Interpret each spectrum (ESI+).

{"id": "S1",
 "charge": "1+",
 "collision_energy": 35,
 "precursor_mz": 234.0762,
 "msms": [[112.0734,14,"C4H11NNaO+"],[144.9926,100,"C3H6NaO3S+ loss of C4H11NO"],[155.0701,4],[163.0039,4,"C3H8NaO4S+ loss of C4H9N"],[173.0812,9],[217.1075,5],[234.0752,30,"C7H17NNaO4S+ (precursor)"]]}
Call: [M+Na]+ of C7H17NO4S; best candidate, uncertain: C[N+](C)(CCO)CCCS(=O)(=O)[O-]. RT 14.9 min.
Ranked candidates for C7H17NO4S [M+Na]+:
59% C[N+](C)(CCO)CCCS(=O)(=O)[O-]
41% none of these

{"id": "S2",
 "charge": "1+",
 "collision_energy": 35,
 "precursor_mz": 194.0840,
 "msms": [[60.0155,3],[71.0734,4],[72.0812,66,"C4H10N+"],[87.0446,4,"C4H7O2+"],[123.0109,30,"C3H7O3S+ loss of C4H9N"],[135.0441,10],[141.0212,4],[147.0801,27],[176.9603,6],[194.0842,100,"C7H16NO3S+ (precursor)"]]}
Call: Tentative composition C7H16NO3S+. RT 14.9 min.

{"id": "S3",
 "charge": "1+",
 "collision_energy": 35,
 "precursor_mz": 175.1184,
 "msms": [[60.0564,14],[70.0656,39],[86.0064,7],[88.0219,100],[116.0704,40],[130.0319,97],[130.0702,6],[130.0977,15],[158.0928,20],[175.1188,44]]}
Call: [M+H]+ of C6H14N4O2, probably Arginine, NC(N)=NCCCC(N)C(=O)O. Much of the strong signal is not assigned to this ion. The spectrum may be mixed. RT 15.0 min.

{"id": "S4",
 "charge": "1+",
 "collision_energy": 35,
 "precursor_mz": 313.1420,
 "msms": [[91.0545,100,"C7H7+"],[149.0229,48,"C8H5O3+"],[193.1345,5]]}
Call: Likely Benzyl butyl phthalate, CCCCOC(=O)c1ccccc1C(=O)OCc1ccccc1 or a close isomer (C19H20O4, [M+H]+). RT 15.0 min.
Ranked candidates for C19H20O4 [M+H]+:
86% Benzyl butyl phthalate, CCCCOC(=O)c1ccccc1C(=O)OCc1ccccc1
14% none of these

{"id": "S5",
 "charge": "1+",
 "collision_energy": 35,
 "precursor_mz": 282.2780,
 "msms": [[69.0705,67,"C5H9+"],[81.0703,38,"C6H9+"],[83.0283,30],[83.0861,100,"C6H11+"],[97.1017,96,"C7H13+"],[100.0760,40,"C5H10NO+"],[111.1175,34,"C8H15+"],[121.1013,37,"C9H13+"],[135.1167,43,"C10H15+"],[149.1326,35,"C11H17+"]]}
Call: Likely formula C18H35NO ([M+H]+, ion C18H36NO+). Class: Fatty Acyls. RT 15.0 min.

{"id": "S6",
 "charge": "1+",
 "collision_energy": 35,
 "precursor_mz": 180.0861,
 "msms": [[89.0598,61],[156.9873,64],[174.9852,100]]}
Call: Tentative composition C6H14NO5+. This scan alone may not settle the call. Much of the strong signal is not assigned to this ion. The spectrum may be mixed. RT 15.1 min.

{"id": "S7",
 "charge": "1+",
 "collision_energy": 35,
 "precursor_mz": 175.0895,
 "msms": [[60.0564,20],[65.0956,4],[70.0657,27,"C4H8N+"],[86.0064,6,"C3H4NS+ loss of C4H11NO"],[88.0218,100,"C3H6NS+ loss of C4H9NO"],[111.9868,4],[116.0705,30],[130.0318,96,"C5H8NOS+ loss of C2H7N"],[130.0978,11],[158.0928,11]]}
Call: Tentative composition C7H15N2OS+. The spectrum may be mixed. RT 15.1 min.
Ranked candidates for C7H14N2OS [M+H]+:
22% N,N-dimethylmorpholine-4-carbothioamide, CN(C)C(=S)N1CCOCC1
78% none of these

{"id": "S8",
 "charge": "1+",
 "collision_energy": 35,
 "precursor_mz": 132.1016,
 "msms": [[60.5302,32],[69.9911,32],[86.0968,100,"C5H12N+ loss of CH2O2"],[112.9258,33]]}
Call: Likely formula C6H13NO2 ([M+H]+, ion C6H14NO2+). Class: Carboxylic acids and derivatives. RT 15.1 min.
Ranked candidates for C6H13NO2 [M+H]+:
27% Isoleucine, CCC(C)C(N)C(=O)O
6% Leucine, CC(C)CC(N)C(=O)O
67% none of these

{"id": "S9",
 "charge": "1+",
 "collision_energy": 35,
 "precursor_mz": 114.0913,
 "msms": [[65.8169,34],[70.0659,100,"C4H8N+ loss of C2H4O"],[71.0367,31],[88.0762,76,"C4H10NO+ loss of C2H2"],[105.6281,40]]}
Call: Likely formula C6H11NO ([M+H]+, ion C6H12NO+). RT 15.1 min.
Ranked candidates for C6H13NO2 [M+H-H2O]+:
18% 4-(2-Hydroxyethyl)morpholine, OCCN1CCOCC1
82% none of these

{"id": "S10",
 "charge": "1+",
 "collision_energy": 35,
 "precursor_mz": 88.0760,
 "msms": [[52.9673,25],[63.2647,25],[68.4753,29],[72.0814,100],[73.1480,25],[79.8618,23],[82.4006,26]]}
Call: The ion is C4H10NO+. Much of the strong signal is not assigned to this ion. RT 15.2 min.

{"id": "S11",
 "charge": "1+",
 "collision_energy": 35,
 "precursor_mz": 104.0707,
 "msms": [[57.0342,22,"C3H5O+ loss of CH5NO"],[58.0659,16,"C3H8N+ loss of CH2O2"],[86.0603,100,"C4H8NO+ loss of H2O"],[104.0706,88,"C4H10NO2+ (precursor)"]]}
Call: [M+H]+ of C4H9NO2; best candidate, uncertain: 3-aminoisobutanoic acid, CC(CN)C(=O)O. RT 15.2 min.
Ranked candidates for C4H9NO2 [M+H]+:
62% 3-aminoisobutanoic acid, CC(CN)C(=O)O
38% none of these

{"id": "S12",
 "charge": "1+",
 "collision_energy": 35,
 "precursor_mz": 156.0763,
 "msms": [[62.9744,11],[80.9338,12],[81.8851,10],[88.9376,9],[95.0606,13,"C5H7N2+ loss of CH3NO2"],[110.0713,100,"C5H8N3+ loss of CH2O2"],[156.0771,26,"C6H10N3O2+ (precursor)"]]}
Call: Likely formula C6H9N3O2 ([M+H]+, ion C6H10N3O2+). RT 15.3 min.
Ranked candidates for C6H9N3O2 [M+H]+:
48% histidine, NC(Cc1c[nH]cn1)C(=O)O
5% 2-amino-1,3-diazabicyclo[3.2.0]hept-2-ene-7-carboxylic acid, NC1=NCC2CC(C(=O)O)N12
4% Cc1ncc(N)n1CC(=O)O (in silico)
43% none of these

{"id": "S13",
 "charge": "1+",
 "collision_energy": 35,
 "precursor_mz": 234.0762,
 "msms": [[112.0735,13,"C4H11NNaO+"],[144.9927,100,"C3H6NaO3S+ loss of C4H11NO"],[155.0700,4],[173.0807,9],[217.1069,12],[234.0755,31,"C7H17NNaO4S+ (precursor)"]]}
Call: [M+Na]+ of C7H17NO4S; best candidate, uncertain: C[N+](C)(CCO)CCCS(=O)(=O)[O-]. Class: Organic sulfonic acids and derivatives. RT 15.3 min.
Ranked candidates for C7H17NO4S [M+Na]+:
59% C[N+](C)(CCO)CCCS(=O)(=O)[O-]
41% none of these

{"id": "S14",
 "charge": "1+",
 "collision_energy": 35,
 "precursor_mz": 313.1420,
 "msms": [[91.0545,100,"C7H7+"],[149.0230,47,"C8H5O3+"]]}
Call: Likely Benzyl butyl phthalate, CCCCOC(=O)c1ccccc1C(=O)OCc1ccccc1 or a close isomer (C19H20O4, [M+H]+). Class: Benzene and substituted derivatives. RT 15.4 min.
Ranked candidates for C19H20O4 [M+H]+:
86% Benzyl butyl phthalate, CCCCOC(=O)c1ccccc1C(=O)OCc1ccccc1
14% none of these

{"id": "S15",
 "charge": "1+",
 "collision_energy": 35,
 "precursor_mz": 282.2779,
 "msms": [[57.0705,35,"C4H9+"],[69.0705,100,"C5H9+"],[83.0860,77,"C6H11+"],[95.0858,35,"C7H11+"],[97.1015,81,"C7H13+"],[109.1011,39,"C8H13+"],[121.1008,34,"C9H13+"],[125.0959,33,"C8H13O+"],[128.1073,34,"C7H14NO+"],[149.1330,42,"C11H17+"]]}
Call: The ion is C18H36NO+. Class: Fatty Acyls. RT 15.4 min.

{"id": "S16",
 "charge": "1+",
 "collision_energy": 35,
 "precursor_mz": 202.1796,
 "msms": [[62.0607,6,"C2H8NO+"],[64.0342,3],[67.9469,3],[74.9088,3],[102.0916,32,"C5H12NO+"],[104.9203,3],[143.0315,9],[177.9115,3],[202.1798,100,"C11H24NO2+ (precursor)"]]}
Call: [M+H]+ of C11H23NO2, probably 4-Hydroxy-1-(2-hydroxyethyl)-2,2,6,6-tetramethylpiperidine, CC1(C)CC(O)CC(C)(C)N1CCO. RT 15.4 min.
Ranked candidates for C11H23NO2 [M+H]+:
73% 4-Hydroxy-1-(2-hydroxyethyl)-2,2,6,6-tetramethylpiperidine, CC1(C)CC(O)CC(C)(C)N1CCO
27% none of these

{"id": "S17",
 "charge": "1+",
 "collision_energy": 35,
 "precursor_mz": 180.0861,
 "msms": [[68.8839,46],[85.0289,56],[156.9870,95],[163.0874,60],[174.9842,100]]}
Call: Tentative composition C6H14NO5+. This scan alone may not settle the call. Much of the strong signal is not assigned to this ion. The spectrum may be mixed. RT 15.5 min.

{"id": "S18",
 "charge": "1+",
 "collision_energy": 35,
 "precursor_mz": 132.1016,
 "msms": [[86.0970,100,"C5H12N+ loss of CH2O2"],[130.5387,29]]}
Call: Likely formula C6H13NO2 ([M+H]+, ion C6H14NO2+). Class: Carboxylic acids and derivatives. This scan alone may not settle the call. RT 15.5 min.
Ranked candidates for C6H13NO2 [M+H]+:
40% Isoleucine, CCC(C)C(N)C(=O)O
11% Leucine, CC(C)CC(N)C(=O)O
4% Norleucine, CCCCC(N)C(=O)O
45% none of these

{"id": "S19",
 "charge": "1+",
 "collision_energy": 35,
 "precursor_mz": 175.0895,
 "msms": [[60.0563,9],[70.0658,16,"C4H8N+"],[86.8897,5],[88.0218,91,"C3H6NS+ loss of C4H9NO"],[116.0710,26],[130.0318,100,"C5H8NOS+ loss of C2H7N"],[130.0977,8],[131.0845,6],[158.0926,11],[175.0895,6,"C7H15N2OS+ (precursor)"]]}
Call: [M+H]+ of C7H14N2OS; best candidate, uncertain: N,N-dimethylmorpholine-4-carbothioamide, CN(C)C(=S)N1CCOCC1. RT 15.5 min.
Ranked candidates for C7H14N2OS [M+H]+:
56% N,N-dimethylmorpholine-4-carbothioamide, CN(C)C(=S)N1CCOCC1
44% none of these

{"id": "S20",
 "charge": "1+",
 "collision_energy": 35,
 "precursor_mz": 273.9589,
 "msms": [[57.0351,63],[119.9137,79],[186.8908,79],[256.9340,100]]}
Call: Tentative composition C6H5KNO9+. This scan alone may not settle the call. Much of the strong signal is not assigned to this ion. RT 15.5 min.

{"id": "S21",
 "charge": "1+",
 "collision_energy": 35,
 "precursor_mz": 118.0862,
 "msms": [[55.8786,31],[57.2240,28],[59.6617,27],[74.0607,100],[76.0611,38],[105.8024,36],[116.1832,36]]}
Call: The ion is C5H12NO2+. This scan alone may not settle the call. Much of the strong signal is not assigned to this ion. RT 15.6 min.

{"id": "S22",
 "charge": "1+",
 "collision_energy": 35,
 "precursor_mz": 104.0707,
 "msms": [[51.9427,7],[57.0344,19,"C3H5O+ loss of CH5NO"],[58.0661,17,"C3H8N+ loss of CH2O2"],[86.0603,100,"C4H8NO+ loss of H2O"],[104.0707,77,"C4H10NO2+ (precursor)"]]}
Call: [M+H]+ of C4H9NO2; best candidate, uncertain: 3-aminoisobutanoic acid, CC(CN)C(=O)O. RT 15.6 min.
Ranked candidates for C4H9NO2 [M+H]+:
62% 3-aminoisobutanoic acid, CC(CN)C(=O)O
38% none of these

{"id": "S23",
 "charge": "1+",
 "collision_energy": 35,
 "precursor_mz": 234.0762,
 "msms": [[112.0735,18,"C4H11NNaO+"],[144.9928,100,"C3H6NaO3S+ loss of C4H11NO"],[155.0699,4],[163.0031,6,"C3H8NaO4S+ loss of C4H9N"],[173.0814,10],[217.1075,9],[234.0753,24,"C7H17NNaO4S+ (precursor)"]]}
Call: [M+Na]+ of C7H17NO4S; best candidate, uncertain: C[N+](C)(CCO)CCCS(=O)(=O)[O-]. Class: Organic sulfonic acids and derivatives. RT 15.7 min.
Ranked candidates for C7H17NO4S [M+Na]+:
59% C[N+](C)(CCO)CCCS(=O)(=O)[O-]
41% none of these

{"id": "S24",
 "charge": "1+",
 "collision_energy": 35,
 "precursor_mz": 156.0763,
 "msms": [[66.9067,17],[95.0605,31,"C5H7N2+ loss of CH3NO2"],[110.0716,100,"C5H8N3+ loss of CH2O2"],[156.0778,28,"C6H10N3O2+ (precursor)"]]}
Call: Likely formula C6H9N3O2 ([M+H]+, ion C6H10N3O2+). RT 15.7 min.
Ranked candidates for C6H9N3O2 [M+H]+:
38% histidine, NC(Cc1c[nH]cn1)C(=O)O
7% 3-Imidazolyl-alanine, NC(Cc1ncc[nH]1)C(=O)O
5% Cc1ncc(N)n1CC(=O)O (in silico)
50% none of these

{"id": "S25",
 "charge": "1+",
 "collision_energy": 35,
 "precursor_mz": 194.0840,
 "msms": [[71.0735,6],[72.0812,61,"C4H10N+"],[87.0444,4,"C4H7O2+"],[123.0109,30,"C3H7O3S+ loss of C4H9N"],[135.0437,9],[141.0211,4],[147.0800,16],[148.1126,4],[161.0893,3],[194.0841,100,"C7H16NO3S+ (precursor)"]]}
Call: Tentative composition C7H16NO3S+. RT 15.8 min.

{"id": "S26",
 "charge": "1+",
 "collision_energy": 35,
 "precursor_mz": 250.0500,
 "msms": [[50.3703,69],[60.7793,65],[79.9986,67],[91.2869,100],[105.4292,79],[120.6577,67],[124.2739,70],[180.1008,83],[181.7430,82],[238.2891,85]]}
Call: The ion is C7H17KNO4S+. This ion alone may not settle the call. Much of the strong signal is not assigned to this ion. RT 15.8 min.

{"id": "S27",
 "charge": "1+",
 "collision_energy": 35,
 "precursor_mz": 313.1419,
 "msms": [[91.0545,100,"C7H7+"],[144.9266,8],[149.0229,46,"C8H5O3+"]]}
Call: Likely Benzyl butyl phthalate, CCCCOC(=O)c1ccccc1C(=O)OCc1ccccc1 or a close isomer (C19H20O4, [M+H]+). RT 15.8 min.
Ranked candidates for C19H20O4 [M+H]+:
86% Benzyl butyl phthalate, CCCCOC(=O)c1ccccc1C(=O)OCc1ccccc1
14% none of these

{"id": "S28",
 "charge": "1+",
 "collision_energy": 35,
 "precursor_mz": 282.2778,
 "msms": [[69.0705,40,"C5H9+"],[81.0706,30,"C6H9+"],[83.0860,100,"C6H11+"],[95.0858,34,"C7H11+"],[97.1015,73,"C7H13+"],[111.1171,53,"C8H15+"],[114.0911,30,"C6H12NO+"],[121.1010,38,"C9H13+"],[142.1225,32,"C8H16NO+"],[247.2408,43,"C18H31+ loss of H2O + NH3"]]}
Call: Likely formula C18H35NO ([M+H]+, ion C18H36NO+). Class: Fatty Acyls. RT 15.8 min.

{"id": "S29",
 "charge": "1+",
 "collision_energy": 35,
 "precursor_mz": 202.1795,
 "msms": [[57.8990,3],[62.0607,11,"C2H8NO+"],[102.0915,38,"C5H12NO+"],[113.1426,4],[143.0322,8],[184.0969,3],[202.1796,100,"C11H24NO2+ (precursor)"]]}
Call: [M+H]+ of C11H23NO2, probably 4-Hydroxy-1-(2-hydroxyethyl)-2,2,6,6-tetramethylpiperidine, CC1(C)CC(O)CC(C)(C)N1CCO. RT 15.8 min.
Ranked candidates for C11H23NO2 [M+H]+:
75% 4-Hydroxy-1-(2-hydroxyethyl)-2,2,6,6-tetramethylpiperidine, CC1(C)CC(O)CC(C)(C)N1CCO
25% none of these

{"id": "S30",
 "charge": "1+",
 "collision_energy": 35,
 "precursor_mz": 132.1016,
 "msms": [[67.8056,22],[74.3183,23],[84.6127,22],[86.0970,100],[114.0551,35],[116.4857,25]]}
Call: The ion is C6H14NO2+. This scan alone may not settle the call. RT 15.9 min.

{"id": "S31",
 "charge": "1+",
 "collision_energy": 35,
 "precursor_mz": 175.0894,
 "msms": [[60.0564,9],[70.0660,15,"C4H8N+"],[88.0219,90,"C3H6NS+ loss of C4H9NO"],[116.0714,13],[130.0319,100,"C5H8NOS+ loss of C2H7N"],[130.0985,5]]}
Call: [M+H]+ of C7H14N2OS; best candidate, uncertain: N,N-dimethylmorpholine-4-carbothioamide, CN(C)C(=S)N1CCOCC1. RT 15.9 min.
Ranked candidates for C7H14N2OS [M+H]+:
57% N,N-dimethylmorpholine-4-carbothioamide, CN(C)C(=S)N1CCOCC1
43% none of these

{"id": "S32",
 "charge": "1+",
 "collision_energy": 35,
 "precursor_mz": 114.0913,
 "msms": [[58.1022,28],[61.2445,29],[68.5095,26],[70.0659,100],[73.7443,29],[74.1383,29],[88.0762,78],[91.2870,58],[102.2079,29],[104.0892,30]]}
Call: Tentative composition C6H12NO+. Much of the strong signal is not assigned to this ion. RT 15.9 min.

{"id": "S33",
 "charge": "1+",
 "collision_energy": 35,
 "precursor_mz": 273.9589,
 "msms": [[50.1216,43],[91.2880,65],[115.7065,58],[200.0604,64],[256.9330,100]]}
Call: Tentative composition C12H4Cl2FNNa+. This scan alone may not settle the call. Much of the strong signal is not assigned to this ion. RT 15.9 min.

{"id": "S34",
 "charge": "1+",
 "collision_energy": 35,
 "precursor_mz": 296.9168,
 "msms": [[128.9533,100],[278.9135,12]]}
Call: Likely inorganic or metal-containing ion. This scan alone may not settle the call. RT 16.0 min.

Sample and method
Species: Mus musculus
Mass spectrometer: Thermo Q Exactive Orbitrap
Sample metadata: material: maternal serum; health: normal pregnancy (euglycemic); time: embryonic day 10; treatment: 13C-glucose infusion of dam for 3 hours; genotype: wild type dam
Title: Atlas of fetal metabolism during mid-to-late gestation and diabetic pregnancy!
